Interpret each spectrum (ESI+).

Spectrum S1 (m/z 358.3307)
- VERY STRONG: 88.0761 [C4H10NO+], 106.0865 [C4H12NO2+]
- MEDIUM: 70.0657 [C4H8N+], 297.2785
- WEAK: 57.0706, 107.0900, 298.2820, 340.3208, 358.3306 [C21H44NO3+ precursor]
ID: [M+H]+ of C21H43NO3; probably N,N-bis(2-hydroxyethyl)heptadecanamide, CCCCCCCCCCCCCCCCC(=O)N(CCO)CCO or a near isomer. Class: Fatty Acyls. Confidence 0.75. RT = 2343 s.
Ranked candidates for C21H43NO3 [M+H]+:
0.75 N,N-bis(2-hydroxyethyl)heptadecanamide, CCCCCCCCCCCCCCCCC(=O)N(CCO)CCO
0.25 none of these

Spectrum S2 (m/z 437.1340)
- VERY STRONG: 203.0763 [C12H13NS+•]
- STRONG: 202.0684 [C12H12NS+]
- MEDIUM: 171.1042, 188.0526 [C11H10NS+], 235.0659
- WEAK: 204.0802, 219.0716
ID: C24H25N2O2S2+; most likely C24H24N2O2S2 as [M+H]+. No structure assigned. Confidence 0.78. RT = 2345 s.
Ranked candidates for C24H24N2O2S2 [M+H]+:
0.15 CN(C)c1cccc2c(SS(=O)(=O)c3cccc4c(N(C)C)cccc34)cccc12 (in silico)
0.85 none of these

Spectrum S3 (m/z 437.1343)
- VERY STRONG: 203.0762 [C12H13NS+•]
- STRONG: 202.0684 [C12H12NS+]
- MEDIUM: 171.1040, 188.0526 [C11H10NS+], 219.0713, 235.0660
- WEAK: 204.0795
ID: C24H25N2O2S2+; most likely C24H24N2O2S2 as [M+H]+. No structure assigned. Confidence 0.78. RT = 2345 s.
Ranked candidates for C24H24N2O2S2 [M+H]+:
0.15 CN(C)c1cccc2c(SS(=O)(=O)c3cccc4c(N(C)C)cccc34)cccc12 (in silico)
0.85 none of these

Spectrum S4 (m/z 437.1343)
- VERY STRONG: 203.0763 [C12H13NS+•]
- STRONG: 202.0684 [C12H12NS+]
- MEDIUM: 171.1042, 188.0528 [C11H10NS+], 235.0660
- WEAK: 174.0915, 186.0913, 204.0795, 219.0713
ID: C24H25N2O2S2+; most likely C24H24N2O2S2 as [M+H]+. No structure assigned. Confidence 0.78. RT = 2346 s.
Ranked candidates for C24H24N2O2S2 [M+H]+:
0.15 CN(C)c1cccc2c(SS(=O)(=O)c3cccc4c(N(C)C)cccc34)cccc12 (in silico)
0.85 none of these

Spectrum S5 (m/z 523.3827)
- VERY STRONG: 73.0291 [C3H5O2+], 89.0602 [C4H9O2+]
- STRONG: 57.0706 [C4H9+], 71.0860 [C5H11+], 85.1017 [C6H13+], 133.0859 [C6H13O3+]
- MEDIUM: 451.2486
- WEAK: 73.0654 [C4H9O+], 107.9523
ID: C27H55O9+; most likely C27H54O9 as [M+H]+. No structure assigned. Confidence 0.86. RT = 2350 s.
Ranked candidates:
0.07 CCCCCCCCCCCCOCCOCCOCCOCCOCCOCCOCCC(=O)O as [M+H]+
0.05 CCCCCCCCCCOCCOCCOCCOCCOCCOCCOCCC(=O)OCC as [M+H]+
0.04 CCCCCCCCCOCCOCCOCCOCCOCCOCCOCCOCCOCCO as [M+H-H2O]+
0.84 none of these

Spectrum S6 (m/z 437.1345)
- VERY STRONG: 203.0762 [C12H13NS+•]
- STRONG: 202.0684 [C12H12NS+]
- MEDIUM: 171.1041, 188.0527 [C11H10NS+], 204.0794, 235.0661 [C12H13NO2S+•]
- WEAK: 174.0908, 219.0715, 437.1355 [C24H25N2O2S2+ precursor]
ID: C24H25N2O2S2+; most likely C24H24N2O2S2 as [M+H]+. No structure assigned. Confidence 0.78. RT = 2350 s.
Ranked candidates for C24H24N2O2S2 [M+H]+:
0.15 CN(C)c1cccc2c(SS(=O)(=O)c3cccc4c(N(C)C)cccc34)cccc12 (in silico)
0.85 none of these

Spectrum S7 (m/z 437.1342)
- VERY STRONG: 203.0762 [C12H13NS+•]
- STRONG: 202.0683 [C12H12NS+]
- MEDIUM: 171.1040, 188.0527 [C11H10NS+], 204.0794, 235.0659
- WEAK: 219.0710
ID: C24H25N2O2S2+; most likely C24H24N2O2S2 as [M+H]+. No structure assigned. Confidence 0.78. RT = 2351 s.
Ranked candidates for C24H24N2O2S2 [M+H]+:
0.15 CN(C)c1cccc2c(SS(=O)(=O)c3cccc4c(N(C)C)cccc34)cccc12 (in silico)
0.85 none of these

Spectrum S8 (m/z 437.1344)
- VERY STRONG: 203.0764 [C12H13NS+•]
- STRONG: 202.0685 [C12H12NS+]
- MEDIUM: 171.1042, 188.0529 [C11H10NS+], 235.0660
- WEAK: 174.0916, 186.0916, 204.0795, 219.0713
ID: C24H25N2O2S2+; most likely C24H24N2O2S2 as [M+H]+. No structure assigned. Confidence 0.78. RT = 2357 s.
Ranked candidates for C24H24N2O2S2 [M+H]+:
0.15 CN(C)c1cccc2c(SS(=O)(=O)c3cccc4c(N(C)C)cccc34)cccc12 (in silico)
0.85 none of these

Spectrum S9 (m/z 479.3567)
- VERY STRONG: 73.0290 [C3H5O2+], 89.0601 [C4H9O2+]
- STRONG: 57.0706 [C4H9+], 71.0862 [C5H11+], 133.0858 [C6H13O3+]
- MEDIUM: 73.0653 [C4H9O+], 85.1016 [C6H13+]
- WEAK: 69.0701, 83.0857, 177.1139, 309.8728, 364.2606
ID: C25H51O8+; most likely C25H50O8 as [M+H]+. No structure assigned. Confidence 0.88. RT = 2361 s

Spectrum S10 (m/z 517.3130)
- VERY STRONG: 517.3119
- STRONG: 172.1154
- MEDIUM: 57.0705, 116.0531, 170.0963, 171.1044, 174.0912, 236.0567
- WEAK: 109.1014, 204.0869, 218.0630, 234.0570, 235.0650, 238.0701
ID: Low-mass fragments fit 109.1014 C8H13+, 57.0705 C4H9+. No formula scored well. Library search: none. RT = 2364 s

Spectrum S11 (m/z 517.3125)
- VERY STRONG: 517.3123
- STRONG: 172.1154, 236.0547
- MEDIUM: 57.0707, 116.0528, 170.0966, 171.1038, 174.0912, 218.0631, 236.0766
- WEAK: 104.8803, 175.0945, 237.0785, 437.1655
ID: Low-mass fragments fit 170.0966 C12H12N+, 57.0707 C4H9+. No formula scored well. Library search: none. RT = 2365 s

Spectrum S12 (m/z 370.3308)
- VERY STRONG: 106.0865 [C4H12NO2+]
- STRONG: 88.0761 [C4H10NO+], 204.0874
- MEDIUM: 70.0657 [C4H8N+], 89.0424, 116.0531, 172.1154, 309.2785, 370.3310 [C22H44NO3+ precursor]
- WEAK: 55.0549, 57.0706, 128.1435, 352.3210
ID: Tentatively the lipid FA 18:1 amide of diethanolamine (C22H43NO3, [M+H]+). Confidence 0.56. RT = 2369 s

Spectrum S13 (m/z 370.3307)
- VERY STRONG: 88.0762 [C4H10NO+], 106.0866 [C4H12NO2+]
- STRONG: 204.0874
- MEDIUM: 55.0550 [C4H7+], 70.0658 [C4H8N+], 89.0424, 116.0530, 128.1435 [C8H18N+], 172.1153, 309.2785
- WEAK: 57.0705 [C4H9+], 86.0968, 130.0687, 352.3217
ID: Tentatively the lipid FA 18:1 amide of diethanolamine (C22H43NO3, [M+H]+). Confidence 0.56. RT = 2370 s

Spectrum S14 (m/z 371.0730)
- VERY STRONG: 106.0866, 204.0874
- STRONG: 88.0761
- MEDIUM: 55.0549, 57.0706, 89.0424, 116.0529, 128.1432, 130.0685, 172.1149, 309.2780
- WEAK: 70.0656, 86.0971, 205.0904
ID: Low-mass fragments fit 128.1432 C8H18N+, 106.0866 C4H12NO2+, 88.0761 C4H10NO+, 57.0706 C4H9+, 55.0549 C4H7+. No formula scored well. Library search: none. RT = 2370 s

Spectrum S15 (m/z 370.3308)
- VERY STRONG: 88.0762 [C4H10NO+], 106.0865 [C4H12NO2+], 204.0873
- STRONG: 89.0424
- MEDIUM: 55.0550 [C4H7+], 57.0705 [C4H9+], 70.0656 [C4H8N+], 86.0970 [C5H12N+], 116.0529, 128.1435 [C8H18N+], 130.0682, 172.1148, 309.2788 [C20H37O2+ (loss of C2H7NO)]
- WEAK: 118.0683
ID: Tentatively the lipid FA 18:1 amide of diethanolamine (C22H43NO3, [M+H]+). Confidence 0.56. RT = 2371 s

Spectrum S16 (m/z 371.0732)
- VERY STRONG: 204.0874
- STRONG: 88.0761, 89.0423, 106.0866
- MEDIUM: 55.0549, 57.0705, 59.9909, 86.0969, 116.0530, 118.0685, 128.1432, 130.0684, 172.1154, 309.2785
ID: Low-mass fragments fit 128.1432 C8H18N+, 106.0866 C4H12NO2+, 88.0761 C4H10NO+, 86.0969 C5H12N+, 57.0705 C4H9+, 55.0549 C4H7+. No formula scored well. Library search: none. RT = 2371 s

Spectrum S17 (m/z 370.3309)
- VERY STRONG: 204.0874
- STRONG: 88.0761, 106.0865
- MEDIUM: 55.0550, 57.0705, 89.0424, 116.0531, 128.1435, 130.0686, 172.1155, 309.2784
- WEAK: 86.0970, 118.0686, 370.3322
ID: Composition C22H44NO3+; not identified further. Some main peaks are unassigned, so the spectrum may be mixed. RT = 2372 s

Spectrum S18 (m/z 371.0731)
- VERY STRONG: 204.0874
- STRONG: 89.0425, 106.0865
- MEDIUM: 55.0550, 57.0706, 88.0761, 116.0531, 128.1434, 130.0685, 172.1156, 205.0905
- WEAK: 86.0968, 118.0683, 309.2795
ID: Low-mass fragments fit 128.1434 C8H18N+, 106.0865 C4H12NO2+, 88.0761 C4H10NO+, 57.0706 C4H9+, 55.0550 C4H7+. No formula scored well. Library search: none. RT = 2372 s

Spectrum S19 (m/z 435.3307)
- VERY STRONG: 89.0602 [C4H9O2+]
- STRONG: 57.0706 [C4H9+], 71.0861 [C5H11+], 73.0290 [C3H5O2+]
- MEDIUM: 85.1017 [C6H13+], 133.0858 [C6H13O3+]
- WEAK: 73.0653, 99.1170
ID: C23H47O7+; most likely C23H46O7 as [M+H]+. No structure assigned. Confidence 0.78. RT = 2372 s.
Ranked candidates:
0.19 CCCCCCCCCOCCOCCOCCOCCOCCOCCOCCO as [M+H-H2O]+
0.06 CCCCCCCCCCOCCOCCOCCOCCOCCC(=O)OCC as [M+H]+
0.04 CCCCCCCCCC=COCCOCCOCCOCCOCCOCCO as [M+H]+
0.71 none of these

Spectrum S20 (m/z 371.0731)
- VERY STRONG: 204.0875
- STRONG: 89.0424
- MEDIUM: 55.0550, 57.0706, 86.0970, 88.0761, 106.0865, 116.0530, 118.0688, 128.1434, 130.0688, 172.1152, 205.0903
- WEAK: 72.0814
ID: Low-mass fragments fit 128.1434 C8H18N+, 106.0865 C4H12NO2+, 88.0761 C4H10NO+, 86.0970 C5H12N+, 57.0706 C4H9+, 55.0550 C4H7+. No formula scored well. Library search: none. RT = 2373 s

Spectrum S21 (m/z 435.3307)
- VERY STRONG: 73.0290 [C3H5O2+], 89.0602 [C4H9O2+]
- STRONG: 57.0706 [C4H9+], 71.0861 [C5H11+], 85.1015 [C6H13+]
- MEDIUM: 133.0856 [C6H13O3+]
- WEAK: 220.0174
ID: C23H47O7+; most likely C23H46O7 as [M+H]+. No structure assigned. Confidence 0.78. RT = 2373 s.
Ranked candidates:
0.19 CCCCCCCCCOCCOCCOCCOCCOCCOCCOCCO as [M+H-H2O]+
0.06 CCCCCCCCCCOCCOCCOCCOCCOCCC(=O)OCC as [M+H]+
0.04 CCCCCCCCCC=COCCOCCOCCOCCOCCOCCO as [M+H]+
0.71 none of these

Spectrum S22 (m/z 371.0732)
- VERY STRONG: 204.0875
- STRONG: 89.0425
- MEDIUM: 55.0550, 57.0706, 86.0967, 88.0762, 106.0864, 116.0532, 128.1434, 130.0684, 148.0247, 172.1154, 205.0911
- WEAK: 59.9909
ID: Low-mass fragments fit 128.1434 C8H18N+, 106.0864 C4H12NO2+, 88.0762 C4H10NO+, 86.0967 C5H12N+, 57.0706 C4H9+, 55.0550 C4H7+. No formula scored well. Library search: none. RT = 2373 s

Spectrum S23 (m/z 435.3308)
- VERY STRONG: 89.0601 [C4H9O2+]
- STRONG: 57.0705 [C4H9+], 73.0290 [C3H5O2+]
- MEDIUM: 71.0859 [C5H11+], 85.1015 [C6H13+], 133.0858 [C6H13O3+]
- WEAK: 108.8571
ID: C23H47O7+; most likely C23H46O7 as [M+H]+. No structure assigned. Confidence 0.78. RT = 2374 s.
Ranked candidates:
0.19 CCCCCCCCCOCCOCCOCCOCCOCCOCCOCCO as [M+H-H2O]+
0.06 CCCCCCCCCCOCCOCCOCCOCCOCCC(=O)OCC as [M+H]+
0.04 CCCCCCCCCC=COCCOCCOCCOCCOCCOCCO as [M+H]+
0.71 none of these

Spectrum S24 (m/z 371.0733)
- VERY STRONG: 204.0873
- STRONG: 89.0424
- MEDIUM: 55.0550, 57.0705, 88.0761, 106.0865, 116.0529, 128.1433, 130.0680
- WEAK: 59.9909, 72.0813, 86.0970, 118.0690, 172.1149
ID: Low-mass fragments fit 128.1433 C8H18N+, 106.0865 C4H12NO2+, 88.0761 C4H10NO+, 57.0705 C4H9+, 55.0550 C4H7+. No formula scored well. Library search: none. RT = 2374 s

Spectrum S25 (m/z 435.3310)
- VERY STRONG: 89.0602 [C4H9O2+]
- STRONG: 57.0706 [C4H9+], 71.0862 [C5H11+], 73.0290 [C3H5O2+], 133.0859 [C6H13O3+]
- MEDIUM: 85.1016 [C6H13+]
- WEAK: 69.0703, 73.0656 [C4H9O+], 83.0857, 97.1012, 99.1174
ID: C23H47O7+; most likely C23H46O7 as [M+H]+. No structure assigned. Confidence 0.78. RT = 2374 s.
Ranked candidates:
0.19 CCCCCCCCCOCCOCCOCCOCCOCCOCCOCCO as [M+H-H2O]+
0.06 CCCCCCCCCCOCCOCCOCCOCCOCCC(=O)OCC as [M+H]+
0.04 CCCCCCCCCC=COCCOCCOCCOCCOCCOCCO as [M+H]+
0.71 none of these

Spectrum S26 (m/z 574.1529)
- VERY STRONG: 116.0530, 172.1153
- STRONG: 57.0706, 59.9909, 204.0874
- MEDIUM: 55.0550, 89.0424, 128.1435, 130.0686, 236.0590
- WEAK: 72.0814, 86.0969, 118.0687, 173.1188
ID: Low-mass fragments fit 128.1435 C8H18N+, 57.0706 C4H9+, 55.0550 C4H7+. No formula scored well. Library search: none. RT = 2374 s

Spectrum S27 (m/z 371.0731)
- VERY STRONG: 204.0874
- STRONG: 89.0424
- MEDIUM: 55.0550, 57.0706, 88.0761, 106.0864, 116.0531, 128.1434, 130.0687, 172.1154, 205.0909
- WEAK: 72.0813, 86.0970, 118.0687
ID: Low-mass fragments fit 128.1434 C8H18N+, 106.0864 C4H12NO2+, 88.0761 C4H10NO+, 57.0706 C4H9+, 55.0550 C4H7+. Formula candidates: C15H19N2O5S2+ 0.15. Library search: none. RT = 2375 s

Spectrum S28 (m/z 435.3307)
- VERY STRONG: 73.0290 [C3H5O2+], 89.0601 [C4H9O2+]
- STRONG: 57.0706 [C4H9+], 71.0861 [C5H11+], 85.1016 [C6H13+]
- MEDIUM: 73.0654 [C4H9O+], 133.0859 [C6H13O3+]
- WEAK: 69.0706, 97.1015
ID: C23H47O7+; most likely C23H46O7 as [M+H]+. No structure assigned. Confidence 0.78. RT = 2375 s.
Ranked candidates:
0.19 CCCCCCCCCOCCOCCOCCOCCOCCOCCOCCO as [M+H-H2O]+
0.06 CCCCCCCCCCOCCOCCOCCOCCOCCC(=O)OCC as [M+H]+
0.04 CCCCCCCCCC=COCCOCCOCCOCCOCCOCCO as [M+H]+
0.71 none of these

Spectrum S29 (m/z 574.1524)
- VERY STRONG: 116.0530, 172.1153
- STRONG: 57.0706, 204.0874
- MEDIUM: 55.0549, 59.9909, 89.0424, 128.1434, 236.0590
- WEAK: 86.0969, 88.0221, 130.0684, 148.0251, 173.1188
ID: Low-mass fragments fit 128.1434 C8H18N+, 57.0706 C4H9+, 55.0549 C4H7+. No formula scored well. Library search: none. RT = 2375 s

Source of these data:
Source given for the study: environmental samples
Sample: method: carbonyl derivatization; material: fracking fluid
Data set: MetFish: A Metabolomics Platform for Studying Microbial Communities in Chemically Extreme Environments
